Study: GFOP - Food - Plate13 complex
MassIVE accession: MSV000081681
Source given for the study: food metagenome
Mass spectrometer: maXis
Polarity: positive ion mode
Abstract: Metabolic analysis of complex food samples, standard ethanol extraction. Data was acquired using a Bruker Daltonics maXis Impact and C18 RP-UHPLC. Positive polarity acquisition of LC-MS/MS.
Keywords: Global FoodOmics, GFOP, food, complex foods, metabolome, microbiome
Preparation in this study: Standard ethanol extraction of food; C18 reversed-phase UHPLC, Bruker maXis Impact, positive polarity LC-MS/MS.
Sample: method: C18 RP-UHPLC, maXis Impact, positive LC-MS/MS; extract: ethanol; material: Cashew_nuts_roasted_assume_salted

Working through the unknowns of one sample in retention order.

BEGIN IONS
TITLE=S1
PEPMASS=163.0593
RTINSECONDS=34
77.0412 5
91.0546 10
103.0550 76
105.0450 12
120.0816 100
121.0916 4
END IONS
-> Low-mass fragments fit 103.0550 C8H7+, 91.0546 C7H7+.

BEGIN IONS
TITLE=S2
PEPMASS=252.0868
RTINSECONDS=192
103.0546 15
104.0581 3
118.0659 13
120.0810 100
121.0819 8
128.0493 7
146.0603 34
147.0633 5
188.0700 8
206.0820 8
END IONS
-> [M+H]+ of C12H13NO5; best candidate, uncertain: n-carboxyacetyl-d-phenylalanine, O=C(O)CC(=O)NC(Cc1ccccc1)C(=O)O.
Annotated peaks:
  206.0820: C11H12NO3+
  146.0603: C9H8NO+
  128.0493: C9H6N+
  120.0810: C8H10N+
  118.0659: C8H8N+
  103.0546: C8H7+
Structure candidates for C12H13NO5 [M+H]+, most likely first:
  n-carboxyacetyl-d-phenylalanine, O=C(O)CC(=O)NC(Cc1ccccc1)C(=O)O (52%)
  something else (48%)

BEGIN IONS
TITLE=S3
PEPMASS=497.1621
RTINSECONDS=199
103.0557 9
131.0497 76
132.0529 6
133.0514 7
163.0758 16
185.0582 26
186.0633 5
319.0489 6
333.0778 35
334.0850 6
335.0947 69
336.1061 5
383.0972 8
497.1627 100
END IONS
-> Likely formula C21H30O12 ([M+Na]+, ion C21H30NaO12+). Class: Fatty Acyls.
Annotated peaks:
  497.1627: C21H30NaO12+ precursor
  335.0947: C11H20NaO10+
  185.0582: C10H10NaO2+
  163.0758: C10H11O2+
  131.0497: C9H7O+
  103.0557: C8H7+
Structure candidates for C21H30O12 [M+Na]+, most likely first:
  COc1cc(C=CCOC2OC(COC3OCC(O)(CO)C3O)C(O)C(O)C2O)ccc1O (14%)
  something else (86%)

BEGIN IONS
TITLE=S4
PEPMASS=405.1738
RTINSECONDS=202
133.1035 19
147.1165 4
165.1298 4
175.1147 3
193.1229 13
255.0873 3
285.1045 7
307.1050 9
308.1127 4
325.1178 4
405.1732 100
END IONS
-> Ranked ion formulas (unconfirmed): C20H26FN4O2S+, score 0.77. Top candidate: [M+H]+ of C20H25FN4O2S. If C20H26FN4O2S+: fragments: 325.1178 C19H18FN2S+, 307.1050 C14H16FN4OS+, 285.1045 C16H14FN2O2+, 193.1229 C12H17O2+, 165.1298 C8H18FO2+, 147.1165 C11H15+, 133.1035 C7H14FO+.

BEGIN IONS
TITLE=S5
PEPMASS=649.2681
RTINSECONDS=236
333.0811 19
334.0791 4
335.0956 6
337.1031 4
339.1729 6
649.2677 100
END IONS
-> Ranked ion formulas (unconfirmed): C27H46NaO16+, score 0.10.

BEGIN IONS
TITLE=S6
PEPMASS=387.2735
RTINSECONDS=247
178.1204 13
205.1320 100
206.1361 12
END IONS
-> Composition C20H36N4NaO2+; not identified further.
Annotated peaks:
  205.1320: C10H18N2NaO+
  178.1204: C9H17NNaO+

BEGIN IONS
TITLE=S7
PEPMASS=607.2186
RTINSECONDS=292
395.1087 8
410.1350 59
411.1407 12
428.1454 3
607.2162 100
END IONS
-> Likely formula C31H36O11 ([M+Na]+, ion C31H36NaO11+). Class: Furanoid lignans.
Annotated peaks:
  607.2162: C31H36NaO11+ precursor
  410.1350: C21H23NaO7+•
Structure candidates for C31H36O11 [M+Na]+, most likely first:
  buddlenol B, COc1cc(C(O)C(CO)Oc2c(OC)cc(C3Oc4c(OC)cc(C=CCO)cc4C3CO)cc2OC)ccc1O (25%)
  Hedyotol C, COc1cc(C(O)C(CO)Oc2c(OC)cc(C3OCC4C(c5ccc(O)c(OC)c5)OCC34)cc2OC)ccc1O (23%)
  something else (52%)

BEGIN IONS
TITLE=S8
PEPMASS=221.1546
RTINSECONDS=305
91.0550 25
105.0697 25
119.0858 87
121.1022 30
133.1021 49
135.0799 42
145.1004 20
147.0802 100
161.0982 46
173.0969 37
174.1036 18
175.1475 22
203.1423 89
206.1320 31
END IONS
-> Likely formula C14H20O2 ([M+H]+, ion C14H21O2+).
Annotated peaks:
  206.1320: C13H18O2+•
  173.0969: C12H13O+
  147.0802: C10H11O+
  133.1021: C10H13+
  121.1022: C9H13+
  119.0858: C9H11+
  105.0697: C8H9+
  91.0550: C7H7+
Structure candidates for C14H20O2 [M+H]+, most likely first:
  CC=C1CC2(C)C(=C(C)C1=O)CCCC2O (10%)
  something else (90%)

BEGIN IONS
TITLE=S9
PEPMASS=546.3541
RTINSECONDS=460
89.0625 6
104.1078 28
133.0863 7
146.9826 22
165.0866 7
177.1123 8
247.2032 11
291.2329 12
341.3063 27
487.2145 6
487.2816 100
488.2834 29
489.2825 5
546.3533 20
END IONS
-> A weak lead: LPC 18:0, C26H54NO7P, [M+Na]+.
Annotated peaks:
  546.3533: C26H54NNaO7P+ precursor
  487.2816: C23H45NaO7P+
  341.3063: C21H41O3+
  291.2329: C19H31O2+
  247.2032: C15H28NaO+
  146.9826: C2H5NaO4P+
  104.1078: C5H14NO+

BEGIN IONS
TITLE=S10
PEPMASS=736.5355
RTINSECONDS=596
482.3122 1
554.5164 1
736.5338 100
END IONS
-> A weak lead: HexCer 34:2;O3, C40H75NO9, [M+Na]+. This ion alone may not settle the call.
Annotated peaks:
  736.5338: C40H75NNaO9+ precursor
  554.5164: C34H68NO4+

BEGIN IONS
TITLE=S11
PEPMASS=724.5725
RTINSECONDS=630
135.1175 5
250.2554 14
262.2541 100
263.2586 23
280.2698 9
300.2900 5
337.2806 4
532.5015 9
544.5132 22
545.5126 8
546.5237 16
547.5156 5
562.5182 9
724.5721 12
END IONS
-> A weak lead: HexCer 36:3;O2, C42H77NO8, [M+H]+.
Annotated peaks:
  724.5721: C42H78NO8+ precursor
  546.5237: C36H68NO2+
  545.5126: C40H65+
  544.5132: C36H66NO2+
  300.2900: C18H38NO2+
  262.2541: C18H32N+
  250.2554: C17H32N+
  135.1175: C10H15+

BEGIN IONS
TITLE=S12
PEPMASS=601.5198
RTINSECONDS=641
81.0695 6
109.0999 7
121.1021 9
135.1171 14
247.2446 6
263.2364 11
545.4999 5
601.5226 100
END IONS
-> Tentative composition C39H69O4+.
Annotated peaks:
  601.5226: C39H69O4+ precursor
  247.2446: C18H31+
  135.1171: C10H15+
  121.1021: C9H13+
  81.0695: C6H9+
